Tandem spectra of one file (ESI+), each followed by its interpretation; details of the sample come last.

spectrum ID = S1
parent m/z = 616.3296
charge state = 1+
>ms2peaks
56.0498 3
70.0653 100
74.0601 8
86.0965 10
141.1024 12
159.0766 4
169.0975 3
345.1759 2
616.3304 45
Fragments with one fitting formula: 141.1024 C7H13N2O+, 86.0965 C5H12N+, 74.0601 C3H8NO+, 70.0653 C4H8N+. Commonly read as 70.0653 (proline immonium), though other structures fit. Tentative formulas, best first: C26H46N7O10+ 0.46. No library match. Retention time: 631 s. CE 53.

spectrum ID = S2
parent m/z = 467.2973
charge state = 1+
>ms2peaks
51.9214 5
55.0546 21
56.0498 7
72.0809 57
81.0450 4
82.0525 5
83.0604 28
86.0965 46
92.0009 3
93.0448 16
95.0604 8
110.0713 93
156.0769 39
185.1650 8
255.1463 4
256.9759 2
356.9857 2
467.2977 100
Fragments with one fitting formula: 156.0769 C6H10N3O2+, 110.0713 C5H8N3+, 95.0604 C5H7N2+, 93.0448 C5H5N2+, 86.0965 C5H12N+, 83.0604 C4H7N2+, 72.0809 C4H10N+, 56.0498 C3H6N+, 55.0546 C4H7+. Commonly read as 110.0713 (histidine immonium), 86.0965 (leucine or isoleucine immonium), though other structures fit. Tentative formulas, best first: C22H39N6O5+ 0.40. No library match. Retention time: 724 s. CE 53.

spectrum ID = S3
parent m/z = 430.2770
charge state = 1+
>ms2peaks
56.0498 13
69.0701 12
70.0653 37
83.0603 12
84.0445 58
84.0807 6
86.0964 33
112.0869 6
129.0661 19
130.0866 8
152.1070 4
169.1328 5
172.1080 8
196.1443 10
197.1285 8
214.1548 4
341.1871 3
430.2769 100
Fragments with one fitting formula: 172.1080 C7H14N3O2+, 152.1070 C9H14NO+, 130.0866 C6H12NO2+, 129.0661 C5H9N2O2+, 112.0869 C5H10N3+, 86.0964 C5H12N+, 84.0807 C5H10N+, 84.0445 C4H6NO+, 83.0603 C4H7N2+, 70.0653 C4H8N+, 69.0701 C5H9+, 56.0498 C3H6N+. Commonly read as 86.0964 (leucine or isoleucine immonium), 84.0445 (glutamate or glutamine fragment), 70.0653 (proline immonium), though other structures fit. No confident formula. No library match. Retention time: 859 s. CE 53.

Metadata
Organism: Mus musculus
MS platform: Thermo Q Exactive Orbitrap
Run details: time: 4 h after injection; material: duodenum intestinal content; treatment: vehicle (saline); chromatography: HILIC; Merck SeQuant ZIC-HILIC (150 x 2.1 mm, 5 µm); sample source: Intestinal content
Dataset: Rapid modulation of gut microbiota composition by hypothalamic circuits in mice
